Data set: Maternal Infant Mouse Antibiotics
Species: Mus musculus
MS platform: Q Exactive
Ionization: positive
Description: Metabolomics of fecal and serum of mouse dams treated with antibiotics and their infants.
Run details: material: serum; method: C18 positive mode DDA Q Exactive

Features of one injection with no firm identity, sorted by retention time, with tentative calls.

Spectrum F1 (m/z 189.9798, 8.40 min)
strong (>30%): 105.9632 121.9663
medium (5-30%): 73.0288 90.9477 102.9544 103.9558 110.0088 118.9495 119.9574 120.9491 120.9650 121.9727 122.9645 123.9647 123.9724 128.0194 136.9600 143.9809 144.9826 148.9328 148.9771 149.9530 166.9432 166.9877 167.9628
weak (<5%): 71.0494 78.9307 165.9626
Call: Reads as inorganic or metal-containing ion. Estimated probability 0.80.

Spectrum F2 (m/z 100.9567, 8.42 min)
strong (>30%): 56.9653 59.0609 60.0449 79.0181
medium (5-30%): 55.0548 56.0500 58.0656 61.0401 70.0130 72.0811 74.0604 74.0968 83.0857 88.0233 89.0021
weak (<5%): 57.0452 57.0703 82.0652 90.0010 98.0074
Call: No formula scored well. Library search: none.

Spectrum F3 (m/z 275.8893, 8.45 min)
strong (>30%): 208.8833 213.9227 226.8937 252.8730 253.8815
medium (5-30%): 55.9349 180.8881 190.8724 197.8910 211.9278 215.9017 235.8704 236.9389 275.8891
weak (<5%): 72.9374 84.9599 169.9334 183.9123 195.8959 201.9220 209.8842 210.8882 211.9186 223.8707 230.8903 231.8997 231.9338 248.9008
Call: Reads as inorganic or metal-containing ion. Estimated probability 0.80.

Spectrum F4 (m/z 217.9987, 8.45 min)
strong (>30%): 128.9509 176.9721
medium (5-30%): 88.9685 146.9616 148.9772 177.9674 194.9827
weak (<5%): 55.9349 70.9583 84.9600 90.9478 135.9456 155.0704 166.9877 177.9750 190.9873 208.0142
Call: Reads as inorganic or metal-containing ion. Estimated probability 0.80.

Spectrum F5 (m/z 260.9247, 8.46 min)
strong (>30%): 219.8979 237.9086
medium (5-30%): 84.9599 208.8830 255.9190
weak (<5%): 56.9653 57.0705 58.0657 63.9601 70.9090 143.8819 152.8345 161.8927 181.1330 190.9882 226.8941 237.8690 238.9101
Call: Reads as inorganic or metal-containing ion. Estimated probability 0.80.

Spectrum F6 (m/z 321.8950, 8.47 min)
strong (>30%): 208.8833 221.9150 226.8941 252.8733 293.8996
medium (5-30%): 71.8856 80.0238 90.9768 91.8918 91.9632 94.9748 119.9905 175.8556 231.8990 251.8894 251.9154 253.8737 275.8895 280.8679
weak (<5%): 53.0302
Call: Reads as inorganic or metal-containing ion. Estimated probability 0.80.

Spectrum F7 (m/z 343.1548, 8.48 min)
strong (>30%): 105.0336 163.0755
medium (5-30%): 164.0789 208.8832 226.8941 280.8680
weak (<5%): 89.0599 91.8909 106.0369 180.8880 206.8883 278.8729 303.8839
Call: Tentatively Di(propylene glycol) dibenzoate, CC(COCC(C)OC(=O)c1ccccc1)OC(=O)c1ccccc1 (C20H22O5, [M+H]+). Class: Benzene and substituted derivatives. Estimated probability 0.55.
Fragment ions: 105.0336 C7H5O+ | 163.0755 C10H11O2+ (loss of C10H12O3)
Structure candidates for C20H22O5 [M+H]+, most likely first: 55% Di(propylene glycol) dibenzoate, CC(COCC(C)OC(=O)c1ccccc1)OC(=O)c1ccccc1 | 15% 2-(2-benzoyloxypropoxy)propyl benzoate, CC(COC(=O)c1ccccc1)OCC(C)OC(=O)c1ccccc1 | 5% 2-(1-benzoyloxypropan-2-yloxy)propyl benzoate, CC(COC(=O)c1ccccc1)OC(C)COC(=O)c1ccccc1 | 4% 3-(3-benzoyloxypropoxy)propyl benzoate, O=C(OCCCOCCCOC(=O)c1ccccc1)c1ccccc1 | 4% 1-(1-benzoyloxypropoxy)propyl benzoate, CCC(OC(=O)c1ccccc1)OC(CC)OC(=O)c1ccccc1 | 17% not listed

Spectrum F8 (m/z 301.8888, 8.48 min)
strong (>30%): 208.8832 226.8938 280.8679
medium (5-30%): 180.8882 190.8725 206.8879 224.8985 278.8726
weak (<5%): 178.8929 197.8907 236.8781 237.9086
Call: Reads as inorganic or metal-containing ion. Estimated probability 0.80.
